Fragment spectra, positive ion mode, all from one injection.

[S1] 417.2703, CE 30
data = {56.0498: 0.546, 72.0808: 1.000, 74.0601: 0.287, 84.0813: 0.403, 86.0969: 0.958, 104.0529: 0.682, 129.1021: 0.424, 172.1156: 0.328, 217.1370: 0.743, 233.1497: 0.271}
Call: Tentative composition C19H37N4O6+. The call may need more than this one scan. Confidence 0.54. The spectrum may be mixed. It comes off at 516 s.

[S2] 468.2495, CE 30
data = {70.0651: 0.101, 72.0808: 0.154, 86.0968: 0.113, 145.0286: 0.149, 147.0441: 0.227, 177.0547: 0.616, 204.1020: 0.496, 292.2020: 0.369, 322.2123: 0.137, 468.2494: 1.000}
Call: Fragment formulas: 292.2020 C16H26N3O2+, 204.1020 C12H14NO2+, 177.0547 C10H9O3+. [M+H]+ of C26H33N3O5; a weak lead is COc1cc(C=CC(=O)N(CCCCN)CCCNC(=O)C=Cc2ccc(O)cc2)ccc1O or something close to it. Confidence 0.52. The spectrum may be mixed. It comes off at 516 s.
Ranked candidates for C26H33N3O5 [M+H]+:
COc1cc(C=CC(=O)N(CCCCN)CCCNC(=O)C=Cc2ccc(O)cc2)ccc1O, p=24%
COc1cc(C=CC(=O)NCCCCNCCCNC(=O)C=Cc2ccc(O)cc2)ccc1O, p=8%
COc1cc(C=CC(=O)NCCCCN(CCCN)C(=O)C=Cc2ccc(O)cc2)ccc1O, p=3%
other, p=65%

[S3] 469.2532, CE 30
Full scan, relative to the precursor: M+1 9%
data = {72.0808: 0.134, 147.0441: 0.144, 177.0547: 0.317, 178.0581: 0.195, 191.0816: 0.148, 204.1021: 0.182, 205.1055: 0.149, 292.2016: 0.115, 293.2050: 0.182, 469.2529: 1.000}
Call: [M+H]+ of C26H33N3O5; a weak lead is COc1cc(C=CC(=O)N(CCCCN)CCCNC(=O)C=Cc2ccc(O)cc2)ccc1O or something close to it. The selected precursor is its M+1 isotope peak. Confidence 0.52. It comes off at 518 s.

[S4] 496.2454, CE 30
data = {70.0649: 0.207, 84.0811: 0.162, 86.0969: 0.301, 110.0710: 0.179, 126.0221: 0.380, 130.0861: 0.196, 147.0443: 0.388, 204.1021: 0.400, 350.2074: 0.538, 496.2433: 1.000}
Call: By mass alone: 130.0861 C6H12NO2+, 110.0710 C5H8N3+, 86.0969 C5H12N+, 84.0811 C5H10N+, 70.0649 C4H8N+. Commonly read as 110.0710 (histidine immonium), 86.0969 (leucine or isoleucine immonium), 84.0811 (lysine or pipecolate immonium), though other structures fit. Ranked ion formulas (unconfirmed): C22H39N3NaO6S+, score 0.11. The spectrum may be mixed. It comes off at 518 s.

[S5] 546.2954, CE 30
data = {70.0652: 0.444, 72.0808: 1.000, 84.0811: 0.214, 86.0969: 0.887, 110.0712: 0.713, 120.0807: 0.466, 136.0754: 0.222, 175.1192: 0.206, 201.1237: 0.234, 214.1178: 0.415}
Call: By mass alone: 136.0754 C8H10NO+, 120.0807 C8H10N+, 110.0712 C5H8N3+, 86.0969 C5H12N+, 84.0811 C5H10N+, 72.0808 C4H10N+, 70.0652 C4H8N+. Commonly read as 136.0754 (tyrosine immonium), 120.0807 (phenylalanine immonium), 110.0712 (histidine immonium), though other structures fit. The spectrum may be mixed. It comes off at 518 s.

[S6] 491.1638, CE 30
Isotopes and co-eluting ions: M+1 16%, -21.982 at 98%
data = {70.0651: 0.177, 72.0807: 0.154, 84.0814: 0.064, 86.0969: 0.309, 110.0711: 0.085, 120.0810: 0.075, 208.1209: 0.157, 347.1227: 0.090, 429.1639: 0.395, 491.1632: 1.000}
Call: Tentative composition C21H28N2NaO10+. Another ion of the same compound would help confirm this. Confidence 0.77. It comes off at 519 s.

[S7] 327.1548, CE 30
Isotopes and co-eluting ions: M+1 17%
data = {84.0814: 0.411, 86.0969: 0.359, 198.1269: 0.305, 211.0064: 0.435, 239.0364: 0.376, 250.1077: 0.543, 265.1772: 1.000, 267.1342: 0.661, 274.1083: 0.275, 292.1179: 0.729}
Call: Precursor loses H2O + NH3 to 292.1179, C2H4O2 to 267.1342. Assigned ions: 292.1179 C15H18NO5+, 267.1342 C13H19N2O4+, 250.1077 C13H16NO4+, 198.1269 C14H16N+, 86.0969 C5H12N+, 84.0814 C5H10N+. Tentative composition C15H23N2O6+. Confidence 0.51. It comes off at 519 s.

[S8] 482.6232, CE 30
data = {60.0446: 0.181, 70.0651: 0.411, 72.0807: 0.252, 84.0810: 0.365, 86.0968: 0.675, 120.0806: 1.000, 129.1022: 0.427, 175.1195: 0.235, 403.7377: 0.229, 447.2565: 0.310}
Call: By mass alone: 129.1022 C6H13N2O+, 120.0806 C8H10N+, 86.0968 C5H12N+, 84.0810 C5H10N+, 72.0807 C4H10N+, 70.0651 C4H8N+, 60.0446 C2H6NO+. Commonly read as 120.0806 (phenylalanine immonium), 86.0968 (leucine or isoleucine immonium), 84.0810 (lysine or pipecolate immonium), though other structures fit. The spectrum may be mixed. It comes off at 520 s.

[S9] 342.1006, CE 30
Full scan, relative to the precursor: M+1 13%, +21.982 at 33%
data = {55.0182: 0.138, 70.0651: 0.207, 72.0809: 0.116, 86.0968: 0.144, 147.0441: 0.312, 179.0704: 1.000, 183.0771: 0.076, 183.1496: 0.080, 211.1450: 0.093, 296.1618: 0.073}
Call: By mass alone: 86.0968 C5H12N+, 72.0809 C4H10N+, 70.0651 C4H8N+, 55.0182 C3H3O+. Commonly read as 70.0651 (proline immonium), though other structures fit. Ranked ion formulas (unconfirmed): C15H20NO6S+, score 0.33. It comes off at 522 s.

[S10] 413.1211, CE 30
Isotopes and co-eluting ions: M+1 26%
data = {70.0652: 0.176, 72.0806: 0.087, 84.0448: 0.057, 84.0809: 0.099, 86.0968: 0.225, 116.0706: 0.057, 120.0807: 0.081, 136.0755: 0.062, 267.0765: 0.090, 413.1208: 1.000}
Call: By mass alone: 136.0755 C8H10NO+, 120.0807 C8H10N+, 116.0706 C5H10NO2+, 86.0968 C5H12N+, 84.0809 C5H10N+, 84.0448 C4H6NO+, 72.0806 C4H10N+, 70.0652 C4H8N+. Commonly read as 136.0755 (tyrosine immonium), 120.0807 (phenylalanine immonium), 86.0968 (leucine or isoleucine immonium), though other structures fit. It comes off at 522 s.

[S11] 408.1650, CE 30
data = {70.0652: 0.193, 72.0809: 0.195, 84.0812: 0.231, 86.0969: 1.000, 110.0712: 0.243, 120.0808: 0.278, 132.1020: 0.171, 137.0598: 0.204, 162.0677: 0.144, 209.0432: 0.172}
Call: By mass alone: 132.1020 C6H14NO2+, 120.0808 C8H10N+, 110.0712 C5H8N3+, 86.0969 C5H12N+, 84.0812 C5H10N+, 72.0809 C4H10N+, 70.0652 C4H8N+. Commonly read as 120.0808 (phenylalanine immonium), 110.0712 (histidine immonium), 86.0969 (leucine or isoleucine immonium), though other structures fit. It comes off at 523 s.

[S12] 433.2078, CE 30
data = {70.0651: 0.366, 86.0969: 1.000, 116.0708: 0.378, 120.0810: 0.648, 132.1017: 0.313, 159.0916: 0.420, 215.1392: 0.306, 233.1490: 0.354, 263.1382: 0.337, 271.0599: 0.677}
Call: Tentative composition C21H29N4O6+. Confidence 0.55. The spectrum may be mixed. It comes off at 523 s.

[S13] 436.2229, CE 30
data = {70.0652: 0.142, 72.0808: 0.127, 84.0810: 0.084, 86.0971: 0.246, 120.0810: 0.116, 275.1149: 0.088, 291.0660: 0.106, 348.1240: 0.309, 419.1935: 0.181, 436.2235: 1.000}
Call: Ion C25H30N3O4+, likely [M+H]+ of C25H29N3O4; structure open. A better scan would help confirm this. Confidence 0.83. It comes off at 523 s.
Ranked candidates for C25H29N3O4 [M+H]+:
Cadabicine, O=C1C=Cc2ccc(O)c(c2)Oc2ccc(cc2)C=CC(=O)NCCCNCCCCN1, p=17%
O=C1C=Cc2ccc(cc2)Oc2cc(ccc2O)C=CC(=O)NCCCNCCCCN1 (in silico), p=5%
other, p=78%

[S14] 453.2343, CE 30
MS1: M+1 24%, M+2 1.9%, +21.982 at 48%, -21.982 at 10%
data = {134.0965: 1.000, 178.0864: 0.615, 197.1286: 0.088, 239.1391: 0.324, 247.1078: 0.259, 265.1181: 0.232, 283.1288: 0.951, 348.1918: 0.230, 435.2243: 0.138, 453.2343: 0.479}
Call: Precursor loses H2O to 435.2243. Fragments: 283.1288 C13H19N2O5+, 265.1181 C13H17N2O4+, 247.1078 C13H15N2O3+, 239.1391 C12H19N2O3+, 178.0864 C10H12NO2+, 134.0965 C9H12N+. Tentative composition C21H33N4O7+. Confidence 0.63. It comes off at 524 s.

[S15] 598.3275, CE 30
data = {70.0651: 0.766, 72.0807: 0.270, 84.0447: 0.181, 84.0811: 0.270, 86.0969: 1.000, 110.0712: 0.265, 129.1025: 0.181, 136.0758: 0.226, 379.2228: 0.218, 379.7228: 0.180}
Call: By mass alone: 136.0758 C8H10NO+, 129.1025 C6H13N2O+, 110.0712 C5H8N3+, 86.0969 C5H12N+, 84.0811 C5H10N+, 84.0447 C4H6NO+, 72.0807 C4H10N+, 70.0651 C4H8N+. Commonly read as 136.0758 (tyrosine immonium), 110.0712 (histidine immonium), 86.0969 (leucine or isoleucine immonium), though other structures fit. Ranked ion formulas (unconfirmed): C36H44N3O5+, score 0.37. It comes off at 524 s.

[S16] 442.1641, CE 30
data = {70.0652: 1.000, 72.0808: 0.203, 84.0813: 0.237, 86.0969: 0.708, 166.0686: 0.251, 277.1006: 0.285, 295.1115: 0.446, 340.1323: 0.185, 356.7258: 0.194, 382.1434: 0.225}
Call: By mass alone: 86.0969 C5H12N+, 84.0813 C5H10N+, 72.0808 C4H10N+, 70.0652 C4H8N+. Commonly read as 86.0969 (leucine or isoleucine immonium), 84.0813 (lysine or pipecolate immonium), 70.0652 (proline immonium), though other structures fit. Ranked ion formulas (unconfirmed): C19H28N3O7S+, score 0.48. The spectrum may be mixed. It comes off at 525 s.

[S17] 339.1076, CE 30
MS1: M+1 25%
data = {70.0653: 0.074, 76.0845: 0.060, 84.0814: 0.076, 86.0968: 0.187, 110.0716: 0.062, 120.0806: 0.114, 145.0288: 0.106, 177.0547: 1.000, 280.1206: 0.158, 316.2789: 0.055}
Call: Precursor loses C6H10O5 to 177.0547. By mass alone: 120.0806 C8H10N+, 110.0716 C5H8N3+, 86.0968 C5H12N+, 84.0814 C5H10N+, 70.0653 C4H8N+. Commonly read as 86.0968 (leucine or isoleucine immonium), though other structures fit. It comes off at 526 s.

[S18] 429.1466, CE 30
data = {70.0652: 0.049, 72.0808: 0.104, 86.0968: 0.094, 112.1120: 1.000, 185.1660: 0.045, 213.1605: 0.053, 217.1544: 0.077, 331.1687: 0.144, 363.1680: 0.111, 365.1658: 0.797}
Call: By mass alone: 112.1120 C7H14N+, 86.0968 C5H12N+, 72.0808 C4H10N+. The spectrum may be mixed. It comes off at 528 s.

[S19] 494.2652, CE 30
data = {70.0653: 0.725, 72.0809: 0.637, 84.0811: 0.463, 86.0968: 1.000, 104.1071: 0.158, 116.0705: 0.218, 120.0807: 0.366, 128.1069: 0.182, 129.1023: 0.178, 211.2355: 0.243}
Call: Ranked ion formulas (unconfirmed): C28H36N3O5+, score 0.62. The first would be C28H35N3O5 as [M+H]+. Under C28H36N3O5+: main product ions: 86.0968 C5H12N+, 84.0811 C5H10N+, 72.0809 C4H10N+, 70.0653 C4H8N+. It comes off at 528 s.

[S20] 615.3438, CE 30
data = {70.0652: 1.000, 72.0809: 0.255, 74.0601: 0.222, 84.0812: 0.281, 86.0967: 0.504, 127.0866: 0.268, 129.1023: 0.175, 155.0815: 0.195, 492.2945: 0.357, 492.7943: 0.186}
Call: By mass alone: 155.0815 C7H11N2O2+, 129.1023 C6H13N2O+, 127.0866 C6H11N2O+, 86.0967 C5H12N+, 84.0812 C5H10N+, 74.0601 C3H8NO+, 72.0809 C4H10N+, 70.0652 C4H8N+. Commonly read as 86.0967 (leucine or isoleucine immonium), 84.0812 (lysine or pipecolate immonium), 70.0652 (proline immonium), though other structures fit. Ranked ion formulas (unconfirmed): C29H53N4O6P2+, score 0.30. The spectrum may be mixed. It comes off at 529 s.

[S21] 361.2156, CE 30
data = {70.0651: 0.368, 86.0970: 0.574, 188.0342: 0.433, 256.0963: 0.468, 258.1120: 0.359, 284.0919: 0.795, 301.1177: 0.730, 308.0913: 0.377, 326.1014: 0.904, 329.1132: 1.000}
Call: By mass alone: 86.0970 C5H12N+, 70.0651 C4H8N+. Commonly read as 86.0970 (leucine or isoleucine immonium), 70.0651 (proline immonium), though other structures fit. It comes off at 529 s.

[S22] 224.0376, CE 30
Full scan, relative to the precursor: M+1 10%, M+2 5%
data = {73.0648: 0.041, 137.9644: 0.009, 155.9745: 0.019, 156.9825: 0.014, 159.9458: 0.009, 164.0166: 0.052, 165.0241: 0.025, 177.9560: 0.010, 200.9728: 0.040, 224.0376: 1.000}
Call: Precursor loses C2H4O2 to 164.0166, C5H8 to 155.9745. Ion C10H10NO3S+, likely [M+H]+ of C10H9NO3S; structure open. It comes off at 530 s.

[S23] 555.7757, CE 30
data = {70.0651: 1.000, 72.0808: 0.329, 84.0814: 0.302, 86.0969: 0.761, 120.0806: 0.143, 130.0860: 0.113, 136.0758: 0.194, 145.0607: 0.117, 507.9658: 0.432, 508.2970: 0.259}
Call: By mass alone: 145.0607 C5H9N2O3+, 136.0758 C8H10NO+, 130.0860 C6H12NO2+, 120.0806 C8H10N+, 86.0969 C5H12N+, 84.0814 C5H10N+, 72.0808 C4H10N+, 70.0651 C4H8N+. Commonly read as 136.0758 (tyrosine immonium), 86.0969 (leucine or isoleucine immonium), 84.0814 (lysine or pipecolate immonium), though other structures fit. The spectrum may be mixed. It comes off at 530 s.

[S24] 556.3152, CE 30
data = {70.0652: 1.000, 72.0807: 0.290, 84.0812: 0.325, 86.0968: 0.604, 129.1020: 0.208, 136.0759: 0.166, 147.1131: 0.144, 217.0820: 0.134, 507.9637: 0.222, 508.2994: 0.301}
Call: By mass alone: 147.1131 C6H15N2O2+, 136.0759 C8H10NO+, 129.1020 C6H13N2O+, 86.0968 C5H12N+, 84.0812 C5H10N+, 72.0807 C4H10N+, 70.0652 C4H8N+. Commonly read as 136.0759 (tyrosine immonium), 86.0968 (leucine or isoleucine immonium), 84.0812 (lysine or pipecolate immonium), though other structures fit. The spectrum may be mixed. It comes off at 531 s.

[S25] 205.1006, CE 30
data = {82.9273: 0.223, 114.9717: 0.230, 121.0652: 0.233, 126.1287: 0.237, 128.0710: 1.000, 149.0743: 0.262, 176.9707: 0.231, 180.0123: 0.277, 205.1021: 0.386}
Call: Ion C8H17N2O2S+, likely [M+H]+ of C8H16N2O2S; structure open. Likely class: Carboxylic acids and derivatives. A better scan would help confirm this. Confidence 0.88. It comes off at 531 s.

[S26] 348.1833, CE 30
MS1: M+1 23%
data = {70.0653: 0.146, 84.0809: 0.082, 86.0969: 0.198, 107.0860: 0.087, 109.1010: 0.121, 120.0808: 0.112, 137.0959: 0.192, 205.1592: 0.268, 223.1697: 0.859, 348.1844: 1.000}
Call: By mass alone: 137.0959 C9H13O+, 120.0808 C8H10N+, 109.1010 C8H13+, 107.0860 C8H11+, 86.0969 C5H12N+, 84.0809 C5H10N+, 70.0653 C4H8N+. Commonly read as 86.0969 (leucine or isoleucine immonium), 70.0653 (proline immonium), though other structures fit. Ranked ion formulas (unconfirmed): C18H27N3O2P+, score 0.23; C16H30NO5S+, score 0.15. It comes off at 532 s.

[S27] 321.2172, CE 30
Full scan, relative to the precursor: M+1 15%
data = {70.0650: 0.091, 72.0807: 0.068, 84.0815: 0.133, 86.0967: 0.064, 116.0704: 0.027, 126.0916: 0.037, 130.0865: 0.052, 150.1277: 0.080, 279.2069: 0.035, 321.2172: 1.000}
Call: Precursor loses C2H2O to 279.2069. By mass alone: 150.1277 C10H16N+, 130.0865 C6H12NO2+, 126.0916 C7H12NO+, 116.0704 C5H10NO2+, 86.0967 C5H12N+, 72.0807 C4H10N+, 70.0650 C4H8N+. Commonly read as 86.0967 (leucine or isoleucine immonium), 70.0650 (proline immonium), though other structures fit. It comes off at 533 s.

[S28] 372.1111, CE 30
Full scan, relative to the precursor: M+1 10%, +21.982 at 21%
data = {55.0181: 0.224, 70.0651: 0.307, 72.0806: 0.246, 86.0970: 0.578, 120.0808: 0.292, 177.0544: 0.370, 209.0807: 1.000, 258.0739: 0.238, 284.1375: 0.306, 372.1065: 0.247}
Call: Ion C16H22NO7S+, likely [M+H]+ of C16H21NO7S; structure open. A better scan would help confirm this. Confidence 0.76. It comes off at 533 s.

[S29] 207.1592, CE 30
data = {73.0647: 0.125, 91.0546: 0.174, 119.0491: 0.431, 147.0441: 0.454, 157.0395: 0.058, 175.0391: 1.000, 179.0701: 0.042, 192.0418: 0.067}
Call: Ion formula C10H23O4+; adduct and structure open. A better scan would help confirm this. Much of the strong signal is not assigned to this ion. The spectrum may be mixed. It comes off at 534 s.

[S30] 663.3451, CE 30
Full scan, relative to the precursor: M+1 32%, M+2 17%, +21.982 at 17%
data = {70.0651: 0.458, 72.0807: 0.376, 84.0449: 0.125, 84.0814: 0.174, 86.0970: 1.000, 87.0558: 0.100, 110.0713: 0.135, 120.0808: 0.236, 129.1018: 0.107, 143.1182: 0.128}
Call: Ion C30H47N8O9+, likely [M+H]+ of C30H46N8O9; structure open. Likely class: Polypeptides. A better scan would help confirm this. Confidence 0.92. It comes off at 534 s.

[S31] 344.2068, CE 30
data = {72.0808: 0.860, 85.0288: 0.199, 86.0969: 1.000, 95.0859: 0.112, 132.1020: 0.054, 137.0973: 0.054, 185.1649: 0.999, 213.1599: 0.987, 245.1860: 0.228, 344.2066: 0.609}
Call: Fragment formulas: 86.0969 C5H12N+, 85.0288 C4H5O2+, 72.0808 C4H10N+. Tentatively the lipid CAR 10:2;O2 (C17H29NO6, [M+H]+). The spectrum may be mixed. It comes off at 536 s.

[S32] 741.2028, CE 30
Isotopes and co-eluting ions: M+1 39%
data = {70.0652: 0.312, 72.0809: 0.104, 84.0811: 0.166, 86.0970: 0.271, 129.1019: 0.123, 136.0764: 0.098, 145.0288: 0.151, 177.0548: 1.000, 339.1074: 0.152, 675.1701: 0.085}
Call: By mass alone: 136.0764 C8H10NO+, 86.0970 C5H12N+, 84.0811 C5H10N+, 72.0809 C4H10N+, 70.0652 C4H8N+. Commonly read as 86.0970 (leucine or isoleucine immonium), 84.0811 (lysine or pipecolate immonium), 70.0652 (proline immonium), though other structures fit. It comes off at 536 s.

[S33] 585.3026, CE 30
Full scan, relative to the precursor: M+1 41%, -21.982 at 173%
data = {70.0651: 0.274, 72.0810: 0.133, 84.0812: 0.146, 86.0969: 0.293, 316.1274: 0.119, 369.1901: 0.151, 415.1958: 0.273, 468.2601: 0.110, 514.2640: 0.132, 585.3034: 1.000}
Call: Ion C27H42N6NaO7+, likely [M+Na]+ of C27H42N6O7; structure open. Another ion of the same compound would help confirm this. Confidence 0.84. It comes off at 537 s.

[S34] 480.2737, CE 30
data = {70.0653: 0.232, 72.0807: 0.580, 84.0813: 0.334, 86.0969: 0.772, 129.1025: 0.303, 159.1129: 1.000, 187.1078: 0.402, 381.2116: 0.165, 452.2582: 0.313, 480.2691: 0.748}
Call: By mass alone: 159.1129 C7H15N2O2+, 129.1025 C6H13N2O+, 86.0969 C5H12N+, 84.0813 C5H10N+, 72.0807 C4H10N+, 70.0653 C4H8N+. Commonly read as 86.0969 (leucine or isoleucine immonium), 84.0813 (lysine or pipecolate immonium), 70.0653 (proline immonium), though other structures fit. It comes off at 538 s.

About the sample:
Mass spectrometer: Thermo Q Exactive Orbitrap
Run type: pooled QC
This injection: material: Feces; chromatography: Reversed phase; Thermo Hypersil GOLD aQ (100 x 2.1mm,1.9um)
Study: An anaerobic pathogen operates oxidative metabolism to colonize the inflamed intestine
